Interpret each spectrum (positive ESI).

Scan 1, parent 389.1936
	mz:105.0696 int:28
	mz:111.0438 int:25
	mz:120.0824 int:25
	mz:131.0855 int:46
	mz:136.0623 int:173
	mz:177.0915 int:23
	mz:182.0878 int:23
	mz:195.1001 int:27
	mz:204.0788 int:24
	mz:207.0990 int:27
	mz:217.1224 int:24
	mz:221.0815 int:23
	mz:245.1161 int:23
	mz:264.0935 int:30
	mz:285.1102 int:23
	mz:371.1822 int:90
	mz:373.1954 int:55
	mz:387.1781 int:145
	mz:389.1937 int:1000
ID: Small ions: 131.0855 C10H11+, 105.0696 C8H9+. No formula scored well. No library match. tR 266 s.

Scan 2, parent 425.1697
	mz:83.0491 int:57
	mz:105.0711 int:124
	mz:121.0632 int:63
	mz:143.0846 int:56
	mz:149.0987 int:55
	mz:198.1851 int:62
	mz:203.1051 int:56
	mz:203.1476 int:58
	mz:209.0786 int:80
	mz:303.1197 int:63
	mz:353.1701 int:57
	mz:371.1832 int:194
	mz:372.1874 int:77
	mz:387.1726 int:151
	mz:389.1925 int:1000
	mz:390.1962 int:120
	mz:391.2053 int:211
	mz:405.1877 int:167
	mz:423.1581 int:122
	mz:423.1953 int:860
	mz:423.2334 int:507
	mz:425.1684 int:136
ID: Likely formula C20H31ClO6 ([M+Na]+, ion C20H31ClNaO6+). tR 290 s.

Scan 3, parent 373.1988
	mz:91.0546 int:37 <C7H7+>
	mz:105.0699 int:58 <C8H9+>
	mz:111.0445 int:34 <C6H7O2+>
	mz:121.0646 int:38 <C8H9O+>
	mz:131.0483 int:40 <C9H7O+>
	mz:131.0846 int:33
	mz:133.0607 int:32
	mz:134.0726 int:34 <C9H10O+•>
	mz:145.1014 int:61 <C11H13+>
	mz:147.0805 int:32 <C10H11O+>
	mz:163.0740 int:47 <C8H12NaO2+>
	mz:175.0750 int:32 <C11H11O2+>
	mz:207.0958 int:32
	mz:247.0908 int:33
	mz:259.1315 int:42 <C14H20NaO3+>
	mz:261.1102 int:52 <C13H18NaO4+>
	mz:337.1754 int:31
	mz:353.1718 int:34
	mz:355.1885 int:153 <C20H28NaO4+ loss of H2O>
	mz:357.2004 int:60
	mz:371.1833 int:259
	mz:373.1976 int:1000 <C20H30NaO5+ (precursor)>
ID: Likely formula C20H30O5 ([M+Na]+, ion C20H30NaO5+). Class: Fatty Acyls. tR 300 s.

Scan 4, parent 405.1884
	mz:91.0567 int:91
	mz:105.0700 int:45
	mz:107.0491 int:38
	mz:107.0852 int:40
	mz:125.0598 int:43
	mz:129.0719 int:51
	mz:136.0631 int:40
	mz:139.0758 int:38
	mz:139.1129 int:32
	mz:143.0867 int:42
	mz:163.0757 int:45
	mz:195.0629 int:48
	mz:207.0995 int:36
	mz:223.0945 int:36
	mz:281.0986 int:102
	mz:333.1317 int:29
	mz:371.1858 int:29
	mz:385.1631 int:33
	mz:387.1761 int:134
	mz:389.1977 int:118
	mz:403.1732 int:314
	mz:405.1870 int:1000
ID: Tentative composition C20H30NaO7+. tR 267 s.

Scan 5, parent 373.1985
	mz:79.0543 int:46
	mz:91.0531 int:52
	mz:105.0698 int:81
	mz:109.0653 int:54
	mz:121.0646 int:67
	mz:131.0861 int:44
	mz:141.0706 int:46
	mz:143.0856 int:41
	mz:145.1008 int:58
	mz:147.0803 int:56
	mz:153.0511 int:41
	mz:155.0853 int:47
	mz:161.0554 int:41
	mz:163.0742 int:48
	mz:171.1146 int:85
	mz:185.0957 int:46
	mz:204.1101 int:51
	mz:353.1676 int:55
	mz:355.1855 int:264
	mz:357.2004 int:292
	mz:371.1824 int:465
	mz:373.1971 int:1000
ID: Composition C20H30NaO5+; not identified further. tR 306 s.

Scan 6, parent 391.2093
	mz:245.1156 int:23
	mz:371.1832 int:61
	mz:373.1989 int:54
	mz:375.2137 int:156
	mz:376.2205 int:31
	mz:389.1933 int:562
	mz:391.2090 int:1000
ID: Likely formula C20H32O6 ([M+Na]+, ion C20H32NaO6+). tR 288 s.

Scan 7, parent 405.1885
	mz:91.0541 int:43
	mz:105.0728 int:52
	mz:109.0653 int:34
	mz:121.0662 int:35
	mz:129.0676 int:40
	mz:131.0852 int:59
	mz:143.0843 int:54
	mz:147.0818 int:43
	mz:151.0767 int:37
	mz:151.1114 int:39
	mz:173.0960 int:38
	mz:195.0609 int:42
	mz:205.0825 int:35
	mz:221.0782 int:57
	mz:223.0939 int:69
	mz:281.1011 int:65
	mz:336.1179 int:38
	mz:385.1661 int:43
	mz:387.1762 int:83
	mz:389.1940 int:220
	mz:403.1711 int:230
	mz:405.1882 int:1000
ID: Tentative composition C20H30NaO7+. tR 275 s.

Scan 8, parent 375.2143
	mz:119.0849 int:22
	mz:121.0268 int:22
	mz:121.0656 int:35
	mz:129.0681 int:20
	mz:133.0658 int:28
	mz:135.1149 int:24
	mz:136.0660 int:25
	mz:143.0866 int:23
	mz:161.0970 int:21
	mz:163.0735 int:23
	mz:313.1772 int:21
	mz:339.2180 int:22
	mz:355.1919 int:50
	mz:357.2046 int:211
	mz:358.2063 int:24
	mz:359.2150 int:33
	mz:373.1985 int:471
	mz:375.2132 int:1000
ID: Likely formula C20H32O5 ([M+Na]+, ion C20H32NaO5+). tR 307 s.

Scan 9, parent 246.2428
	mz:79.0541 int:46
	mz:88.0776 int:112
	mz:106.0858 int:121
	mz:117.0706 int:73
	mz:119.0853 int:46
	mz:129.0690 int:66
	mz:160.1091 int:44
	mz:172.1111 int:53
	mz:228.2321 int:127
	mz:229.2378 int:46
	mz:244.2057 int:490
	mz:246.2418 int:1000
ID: Composition C14H32NO2+; not identified further. tR 301 s.

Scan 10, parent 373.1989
	mz:79.0551 int:40 <C6H7+>
	mz:91.0546 int:62 <C7H7+>
	mz:93.0707 int:64 <C7H9+>
	mz:105.0703 int:84 <C8H9+>
	mz:107.0484 int:32 <C7H7O+>
	mz:111.0442 int:32 <C6H7O2+>
	mz:117.0696 int:44 <C9H9+>
	mz:119.0858 int:64 <C9H11+>
	mz:121.0635 int:39 <C6H10NaO+>
	mz:129.0692 int:91 <C10H9+>
	mz:131.0847 int:86 <C10H11+>
	mz:147.0791 int:57 <C8H12NaO+>
	mz:155.0856 int:52 <C12H11+>
	mz:157.1024 int:46
	mz:159.1166 int:40 <C12H15+>
	mz:165.0551 int:35 <C9H9O3+>
	mz:254.2116 int:35
	mz:272.2263 int:38
	mz:355.1873 int:252 <C20H28NaO4+ loss of H2O>
	mz:357.2071 int:64
	mz:371.1839 int:341
	mz:373.1980 int:1000 <C20H30NaO5+ (precursor)>
ID: Composition C20H30NaO5+; not identified further. tR 310 s.

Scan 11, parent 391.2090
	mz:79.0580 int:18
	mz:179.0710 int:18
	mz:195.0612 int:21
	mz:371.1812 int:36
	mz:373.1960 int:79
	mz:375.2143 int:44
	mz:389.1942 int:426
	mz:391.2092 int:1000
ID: Likely formula C20H32O6 ([M+Na]+, ion C20H32NaO6+). tR 286 s.

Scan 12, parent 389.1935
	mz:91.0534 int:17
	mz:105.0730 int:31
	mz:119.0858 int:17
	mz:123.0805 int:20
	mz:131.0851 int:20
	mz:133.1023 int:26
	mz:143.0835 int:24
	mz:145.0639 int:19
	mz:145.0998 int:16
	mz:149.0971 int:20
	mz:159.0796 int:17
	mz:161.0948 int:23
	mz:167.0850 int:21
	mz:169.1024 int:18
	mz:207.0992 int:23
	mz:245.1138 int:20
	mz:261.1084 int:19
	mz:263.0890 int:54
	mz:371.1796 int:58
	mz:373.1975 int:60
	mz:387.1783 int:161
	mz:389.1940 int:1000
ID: Composition C20H30NaO6+; not identified further. tR 292 s.

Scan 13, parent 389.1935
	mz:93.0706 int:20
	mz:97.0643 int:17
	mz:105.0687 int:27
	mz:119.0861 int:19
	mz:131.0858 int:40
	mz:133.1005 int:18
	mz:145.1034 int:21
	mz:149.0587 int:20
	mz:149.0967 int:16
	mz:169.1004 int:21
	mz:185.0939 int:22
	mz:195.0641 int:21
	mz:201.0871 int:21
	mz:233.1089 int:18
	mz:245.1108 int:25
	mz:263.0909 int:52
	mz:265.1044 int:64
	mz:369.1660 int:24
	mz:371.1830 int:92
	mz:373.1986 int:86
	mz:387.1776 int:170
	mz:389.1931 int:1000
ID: Likely formula C20H30O6 ([M+Na]+, ion C20H30NaO6+). tR 294 s.

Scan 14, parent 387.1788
	mz:93.0708 int:211 <C7H9+>
	mz:105.0697 int:177 <C8H9+>
	mz:107.0489 int:197 <C7H7O+>
	mz:109.0655 int:131 <C7H9O+>
	mz:121.0637 int:182
	mz:131.0849 int:303 <C10H11+>
	mz:133.0647 int:189 <C9H9O+>
	mz:135.0806 int:176 <C9H11O+>
	mz:137.0591 int:134 <C8H9O2+>
	mz:143.0858 int:133 <C11H11+>
	mz:145.1008 int:131 <C11H13+>
	mz:157.1005 int:158 <C12H13+>
	mz:159.0809 int:179 <C11H11O+>
	mz:169.1022 int:126 <C13H13+>
	mz:175.0758 int:133 <C11H11O2+>
	mz:181.0989 int:149
	mz:205.0855 int:156 <C12H13O3+>
	mz:207.0997 int:124 <C10H16NaO3+>
	mz:369.1717 int:124
	mz:371.1838 int:348
	mz:385.1656 int:167
	mz:387.1783 int:1000 <C20H28NaO6+ (precursor)>
ID: Tentative composition C20H28NaO6+. This scan alone may not settle the call. tR 286 s.

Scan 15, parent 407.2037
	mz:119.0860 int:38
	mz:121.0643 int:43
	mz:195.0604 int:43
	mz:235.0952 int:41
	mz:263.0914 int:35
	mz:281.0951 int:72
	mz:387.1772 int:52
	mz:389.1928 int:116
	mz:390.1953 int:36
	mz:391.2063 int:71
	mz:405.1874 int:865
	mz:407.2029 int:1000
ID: Tentative composition C20H32NaO7+. Another ion of the same compound would help confirm this. tR 278 s.

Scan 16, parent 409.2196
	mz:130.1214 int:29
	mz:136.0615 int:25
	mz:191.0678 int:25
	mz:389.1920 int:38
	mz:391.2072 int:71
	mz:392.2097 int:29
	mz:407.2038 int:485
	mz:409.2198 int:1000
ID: Composition C20H34NaO7+; not identified further. This scan alone may not settle the call. tR 268 s.

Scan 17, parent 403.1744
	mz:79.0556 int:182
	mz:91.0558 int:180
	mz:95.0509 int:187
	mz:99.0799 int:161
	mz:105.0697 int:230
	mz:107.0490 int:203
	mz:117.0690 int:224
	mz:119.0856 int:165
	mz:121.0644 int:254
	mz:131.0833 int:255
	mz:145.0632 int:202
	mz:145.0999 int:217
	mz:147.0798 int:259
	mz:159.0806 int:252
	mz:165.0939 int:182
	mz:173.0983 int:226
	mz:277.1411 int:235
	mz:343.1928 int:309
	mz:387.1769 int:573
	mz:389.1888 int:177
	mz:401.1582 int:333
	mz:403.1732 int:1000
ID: Small ions: 119.0856 C9H11+, 105.0697 C8H9+. No formula scored well. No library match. tR 288 s.

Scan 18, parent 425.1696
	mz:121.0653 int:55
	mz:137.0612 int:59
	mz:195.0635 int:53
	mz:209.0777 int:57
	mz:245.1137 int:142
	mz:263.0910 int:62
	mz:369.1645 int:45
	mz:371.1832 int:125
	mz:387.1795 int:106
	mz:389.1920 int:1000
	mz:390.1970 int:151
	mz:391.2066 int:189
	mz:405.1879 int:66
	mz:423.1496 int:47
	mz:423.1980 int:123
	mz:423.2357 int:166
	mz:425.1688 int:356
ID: Likely formula C20H31ClO6 ([M+Na]+, ion C20H31ClNaO6+). tR 301 s.

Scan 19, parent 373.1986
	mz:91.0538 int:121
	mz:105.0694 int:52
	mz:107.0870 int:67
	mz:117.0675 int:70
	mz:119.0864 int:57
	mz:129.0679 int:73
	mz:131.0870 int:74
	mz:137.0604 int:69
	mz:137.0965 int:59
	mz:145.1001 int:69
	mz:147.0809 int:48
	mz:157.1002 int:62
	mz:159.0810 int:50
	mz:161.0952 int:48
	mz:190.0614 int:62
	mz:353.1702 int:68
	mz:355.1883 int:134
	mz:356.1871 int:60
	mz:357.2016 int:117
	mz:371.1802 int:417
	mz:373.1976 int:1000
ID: Composition C20H30NaO5+; not identified further. tR 303 s.

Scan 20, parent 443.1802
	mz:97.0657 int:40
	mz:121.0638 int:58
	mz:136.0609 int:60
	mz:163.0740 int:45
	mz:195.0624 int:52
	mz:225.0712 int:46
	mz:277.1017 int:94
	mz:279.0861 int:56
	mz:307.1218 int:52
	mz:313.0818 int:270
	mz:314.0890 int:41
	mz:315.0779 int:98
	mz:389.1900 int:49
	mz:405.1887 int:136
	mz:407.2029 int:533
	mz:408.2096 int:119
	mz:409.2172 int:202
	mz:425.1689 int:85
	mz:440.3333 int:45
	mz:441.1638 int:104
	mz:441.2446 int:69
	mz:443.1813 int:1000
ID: Tentative composition C20H33ClNaO7+. Another ion of the same compound would help confirm this. tR 304 s.

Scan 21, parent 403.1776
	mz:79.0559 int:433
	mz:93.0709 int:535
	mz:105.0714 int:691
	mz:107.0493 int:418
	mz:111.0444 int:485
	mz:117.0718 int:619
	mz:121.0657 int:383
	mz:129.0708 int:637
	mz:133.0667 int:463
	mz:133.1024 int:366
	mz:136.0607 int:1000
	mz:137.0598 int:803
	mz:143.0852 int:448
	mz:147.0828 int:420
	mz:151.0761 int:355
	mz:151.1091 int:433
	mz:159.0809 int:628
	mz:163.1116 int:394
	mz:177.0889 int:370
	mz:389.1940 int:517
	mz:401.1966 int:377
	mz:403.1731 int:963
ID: Small ions: 151.0761 C9H11O2+, 143.0852 C11H11+, 129.0708 C10H9+, 121.0657 C8H9O+, 111.0444 C6H7O2+, 107.0493 C7H7O+. No formula scored well. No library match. tR 305 s.

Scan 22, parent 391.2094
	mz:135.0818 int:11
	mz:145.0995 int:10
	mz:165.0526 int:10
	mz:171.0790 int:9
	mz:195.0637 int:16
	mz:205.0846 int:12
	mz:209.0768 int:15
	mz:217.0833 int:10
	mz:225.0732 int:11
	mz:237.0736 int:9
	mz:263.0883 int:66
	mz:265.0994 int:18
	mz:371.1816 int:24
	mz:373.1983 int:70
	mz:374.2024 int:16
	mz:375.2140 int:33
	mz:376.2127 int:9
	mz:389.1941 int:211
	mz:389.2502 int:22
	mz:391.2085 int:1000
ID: Likely formula C20H32O6 ([M+Na]+, ion C20H32NaO6+). tR 304 s.

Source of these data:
Sample origin: Gracilaria
MS platform: maXis
Study design: Untargeted LC-MS/MS profiling of extracts from different seaweed species collected in Hawaii. The design compares species; there are no interventions.
Preparation in this study: 50% methanol/water extracts of dried seaweed; LC-MS/MS on a Bruker maXis qTOF.
Material: seaweed thallus
Extract: 50% methanol/water
Study: Macroalgae samples from Kona, HI
